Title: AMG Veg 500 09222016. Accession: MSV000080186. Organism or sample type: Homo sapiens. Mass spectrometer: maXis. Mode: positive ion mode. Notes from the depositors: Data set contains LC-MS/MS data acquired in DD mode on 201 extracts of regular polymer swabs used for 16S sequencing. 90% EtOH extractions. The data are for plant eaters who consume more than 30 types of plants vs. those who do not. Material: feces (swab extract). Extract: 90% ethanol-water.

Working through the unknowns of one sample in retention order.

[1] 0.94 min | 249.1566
(118.995, 9)
(136.073, 100) "C6H11NNaO+"
(177.021, 8)
(186.101, 11)
(195.957, 8)
(206.988, 19)
(209.117, 8)
(215.023, 11)
(221.031, 9)
(238.918, 7)
Annotation: Best ion formula, uncertain: C12H22N2NaO2+. This ion alone may not settle the call.

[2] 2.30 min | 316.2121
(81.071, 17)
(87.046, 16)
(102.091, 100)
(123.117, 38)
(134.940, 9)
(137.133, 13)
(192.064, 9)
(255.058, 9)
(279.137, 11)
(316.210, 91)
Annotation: Ranked ion formulas (unconfirmed): C16H30NO5+, score 0.17. By mass alone: 137.133 C10H17+, 123.117 C9H15+.

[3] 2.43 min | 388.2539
(89.060, 85) "C4H9O2+ (piece *CCOCCO)"
(103.040, 7) "C4H7O3+"
(133.085, 100) "C6H13O3+ (piece *CCOCCOCCO)"
(134.089, 10)
(177.113, 45) "C8H17O4+ (piece *CCOCCOCCOCCO)"
(221.139, 7)
(239.147, 7)
(327.200, 15) "C14H31O8+ (piece *OCCOCCOCCOCCOCCOCCOCCO)"
(371.226, 100) "C16H35O9+ (NH3 lost)"
(372.228, 17)
Annotation: Likely Octaethylene glycol, OCCOCCOCCOCCOCCOCCOCCOCCO (C16H34O9, [M+NH4]+).
Possible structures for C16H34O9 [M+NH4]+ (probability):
Octaethylene glycol, OCCOCCOCCOCCOCCOCCOCCOCCO 89%
something else 11%

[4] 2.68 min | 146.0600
(91.051, 4)
(117.058, 19)
(118.065, 75) "C8H8N+ (CO lost)"
(119.063, 9)
(119.896, 4)
(134.030, 8)
(146.060, 100) "C9H8NO+ precursor"
Annotation: Ion formula C9H8NO+; adduct and structure open. This scan alone may not settle the call.

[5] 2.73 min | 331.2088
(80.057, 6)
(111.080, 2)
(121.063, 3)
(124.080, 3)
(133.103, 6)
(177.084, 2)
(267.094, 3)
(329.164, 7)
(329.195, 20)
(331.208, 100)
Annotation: No annotation.

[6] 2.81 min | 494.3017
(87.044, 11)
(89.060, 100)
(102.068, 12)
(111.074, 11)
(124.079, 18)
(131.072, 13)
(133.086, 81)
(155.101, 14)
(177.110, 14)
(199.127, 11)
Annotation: By mass alone: 133.086 C6H13O3+, 89.060 C4H9O2+, 87.044 C4H7O2+.

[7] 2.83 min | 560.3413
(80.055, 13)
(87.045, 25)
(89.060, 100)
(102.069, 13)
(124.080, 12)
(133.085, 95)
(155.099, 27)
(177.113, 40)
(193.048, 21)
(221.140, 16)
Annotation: By mass alone: 89.060 C4H9O2+, 87.045 C4H7O2+.

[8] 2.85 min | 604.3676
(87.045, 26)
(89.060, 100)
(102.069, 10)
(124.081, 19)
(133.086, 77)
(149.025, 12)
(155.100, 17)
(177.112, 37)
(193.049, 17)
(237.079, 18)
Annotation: By mass alone: 89.060 C4H9O2+, 87.045 C4H7O2+.

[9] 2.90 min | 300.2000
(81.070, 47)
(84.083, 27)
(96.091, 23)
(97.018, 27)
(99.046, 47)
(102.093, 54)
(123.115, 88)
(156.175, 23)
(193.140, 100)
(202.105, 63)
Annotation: By mass alone: 156.175 C10H22N+, 81.070 C6H9+.

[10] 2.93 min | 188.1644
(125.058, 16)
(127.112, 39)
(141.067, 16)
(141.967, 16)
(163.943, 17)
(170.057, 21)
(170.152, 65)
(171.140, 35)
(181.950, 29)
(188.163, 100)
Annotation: C10H22NO2+; most likely C10H21NO2 as [M+H]+. No structure assigned.

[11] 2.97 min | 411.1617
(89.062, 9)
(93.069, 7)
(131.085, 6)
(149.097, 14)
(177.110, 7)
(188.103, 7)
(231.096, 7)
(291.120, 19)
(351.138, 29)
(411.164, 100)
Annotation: Best ion formula, uncertain: C18H28NaO9+.

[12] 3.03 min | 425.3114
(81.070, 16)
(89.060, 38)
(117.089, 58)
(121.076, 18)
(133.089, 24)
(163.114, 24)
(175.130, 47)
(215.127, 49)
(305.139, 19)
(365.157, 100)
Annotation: Best ion formula, uncertain: C21H45O8+.

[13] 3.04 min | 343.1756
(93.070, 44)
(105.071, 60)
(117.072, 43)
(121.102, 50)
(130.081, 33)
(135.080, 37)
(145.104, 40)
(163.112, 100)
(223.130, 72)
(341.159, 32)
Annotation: C17H27O7+; most likely C17H26O7 as [M+H]+. No structure assigned.

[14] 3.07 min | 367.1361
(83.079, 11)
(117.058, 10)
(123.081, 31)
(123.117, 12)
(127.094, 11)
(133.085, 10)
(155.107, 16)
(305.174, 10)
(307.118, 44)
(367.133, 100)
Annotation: By mass alone: 123.117 C9H15+, 123.081 C8H11O+.

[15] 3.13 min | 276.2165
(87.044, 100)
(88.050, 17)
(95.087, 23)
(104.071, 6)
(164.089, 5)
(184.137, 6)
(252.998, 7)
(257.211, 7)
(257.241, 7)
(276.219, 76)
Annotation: Ranked ion formulas (unconfirmed): C14H30NO4+, score 0.10. By mass alone: 104.071 C4H10NO2+, 87.044 C4H7O2+.

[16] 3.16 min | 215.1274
(95.064, 9)
(95.087, 100) "C7H11+"
(96.090, 9)
(113.099, 9)
(154.129, 7)
(155.109, 14)
(161.132, 7)
(168.132, 7)
(179.146, 7)
(215.129, 9) "C11H19O4+ precursor"
Annotation: C11H19O4+; most likely C11H18O4 as [M+H]+. No structure assigned. This scan alone may not settle the call.

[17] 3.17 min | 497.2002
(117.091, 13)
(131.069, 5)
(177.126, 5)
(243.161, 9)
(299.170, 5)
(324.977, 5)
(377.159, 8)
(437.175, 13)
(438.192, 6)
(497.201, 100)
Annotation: By mass alone: 117.091 C6H13O2+.

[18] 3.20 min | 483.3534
(99.082, 13)
(117.091, 100) "C6H13O2+"
(124.083, 11)
(135.112, 9)
(175.136, 14)
(213.009, 10)
(233.174, 11) "C12H25O4+"
(291.218, 9) "C15H31O5+"
(433.041, 17)
(481.267, 20)
Annotation: Likely PPG (8), CC(O)COC(C)COC(C)COC(C)COC(C)COC(C)COC(C)COC(C)CO (C24H50O9, [M+H]+).
Possible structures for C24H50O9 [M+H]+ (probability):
PPG (8), CC(O)COC(C)COC(C)COC(C)COC(C)COC(C)COC(C)COC(C)CO 83%
CC(O)COC(C)COC(C)COC(C)COCC(C)OCC(C)OCC(C)OCC(C)O 5%
something else 12%

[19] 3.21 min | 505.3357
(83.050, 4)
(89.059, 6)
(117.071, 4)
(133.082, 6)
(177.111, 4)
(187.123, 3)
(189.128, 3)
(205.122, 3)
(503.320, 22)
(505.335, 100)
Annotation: Ion formula C24H50NaO9+; adduct and structure open. This ion alone may not settle the call.

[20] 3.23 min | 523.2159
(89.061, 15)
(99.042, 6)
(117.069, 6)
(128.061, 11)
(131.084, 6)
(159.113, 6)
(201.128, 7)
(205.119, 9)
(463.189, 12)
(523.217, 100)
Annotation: By mass alone: 117.069 C9H9+.

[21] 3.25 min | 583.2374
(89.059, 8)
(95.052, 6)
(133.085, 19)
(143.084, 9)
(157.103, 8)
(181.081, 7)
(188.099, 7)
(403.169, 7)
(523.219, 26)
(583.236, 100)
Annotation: Precursor loses C2H4O2 to 523.219. By mass alone: 89.059 C4H9O2+.

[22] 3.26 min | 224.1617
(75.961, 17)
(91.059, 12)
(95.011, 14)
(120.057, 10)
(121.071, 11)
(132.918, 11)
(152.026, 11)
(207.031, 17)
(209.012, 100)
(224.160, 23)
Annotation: Ion formula C11H23NNaO2+; adduct and structure open. This ion alone may not settle the call. Some main peaks are unassigned, so the spectrum may be mixed.

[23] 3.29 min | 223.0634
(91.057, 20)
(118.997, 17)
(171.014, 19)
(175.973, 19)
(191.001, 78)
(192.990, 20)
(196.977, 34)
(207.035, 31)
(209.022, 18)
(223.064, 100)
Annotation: Likely siloxane background ion. This scan alone may not settle the call.

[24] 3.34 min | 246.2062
(88.078, 29)
(106.089, 8)
(124.086, 10)
(126.973, 6)
(151.111, 6)
(184.169, 100) "C11H22NO+ (C2H6O2 lost)"
(185.171, 6)
(207.053, 6)
(211.126, 7)
(218.214, 29)
Annotation: Best ion formula, uncertain: C13H28NO3+. This ion alone may not settle the call.

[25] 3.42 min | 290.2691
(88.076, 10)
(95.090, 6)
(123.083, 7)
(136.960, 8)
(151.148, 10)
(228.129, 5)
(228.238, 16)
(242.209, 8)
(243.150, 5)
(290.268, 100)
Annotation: Best ion formula, uncertain: C16H36NO3+. This scan alone may not settle the call.

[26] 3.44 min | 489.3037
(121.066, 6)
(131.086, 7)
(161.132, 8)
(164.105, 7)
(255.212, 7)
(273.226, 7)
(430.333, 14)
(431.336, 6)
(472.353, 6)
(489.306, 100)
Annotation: By mass alone: 161.132 C12H17+, 131.086 C10H11+, 121.066 C8H9O+.

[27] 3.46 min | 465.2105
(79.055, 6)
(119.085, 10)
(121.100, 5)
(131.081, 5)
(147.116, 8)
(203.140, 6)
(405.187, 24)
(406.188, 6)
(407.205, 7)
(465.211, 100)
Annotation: Ion formula C22H34NaO9+; adduct and structure open. This scan alone may not settle the call.

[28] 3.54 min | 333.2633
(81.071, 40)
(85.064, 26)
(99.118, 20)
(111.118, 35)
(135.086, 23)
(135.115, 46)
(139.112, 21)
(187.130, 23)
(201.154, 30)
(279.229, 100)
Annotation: Best ion formula, uncertain: C18H37O5+.

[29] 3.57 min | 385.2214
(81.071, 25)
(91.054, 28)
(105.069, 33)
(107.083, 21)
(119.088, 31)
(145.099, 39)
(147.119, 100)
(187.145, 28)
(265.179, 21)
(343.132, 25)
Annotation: C20H33O7+; most likely C20H32O7 as [M+H]+. No structure assigned. Some main peaks are unassigned, so the spectrum may be mixed.

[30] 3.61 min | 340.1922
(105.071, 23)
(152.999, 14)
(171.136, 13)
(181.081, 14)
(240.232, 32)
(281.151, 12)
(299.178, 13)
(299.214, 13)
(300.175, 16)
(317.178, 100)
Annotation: Unknown.

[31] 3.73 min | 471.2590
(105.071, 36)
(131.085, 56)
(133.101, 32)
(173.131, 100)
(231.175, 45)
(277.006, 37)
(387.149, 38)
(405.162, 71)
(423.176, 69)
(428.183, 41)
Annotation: Best ion formula, uncertain: C24H39O9+. Some main peaks are unassigned, so the spectrum may be mixed.

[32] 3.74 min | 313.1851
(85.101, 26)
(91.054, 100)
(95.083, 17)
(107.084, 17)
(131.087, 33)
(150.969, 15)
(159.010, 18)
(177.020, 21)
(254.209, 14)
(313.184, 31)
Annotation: By mass alone: 91.054 C7H7+, 85.101 C6H13+.

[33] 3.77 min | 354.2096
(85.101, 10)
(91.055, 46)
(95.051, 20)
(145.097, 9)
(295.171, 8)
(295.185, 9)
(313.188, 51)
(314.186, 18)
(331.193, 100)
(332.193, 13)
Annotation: By mass alone: 145.097 C6H13N2O2+, 91.055 C7H7+, 85.101 C6H13+.

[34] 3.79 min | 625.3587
(91.055, 39) "C7H7+"
(143.085, 5)
(159.013, 5)
(199.043, 4)
(295.175, 11) "C14H31O2S2+"
(313.183, 35) "C17H29O3S+"
(331.193, 100) "C17H31O4S+"
(332.193, 17)
(333.207, 4)
(623.266, 4)
Annotation: Best ion formula, uncertain: C34H57O6S2+. Likely class: Benzene and substituted derivatives.
Possible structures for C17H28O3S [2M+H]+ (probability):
4-undecylbenzenesulfonic acid, CCCCCCCCCCCc1ccc(S(=O)(=O)O)cc1 30%
something else 70%
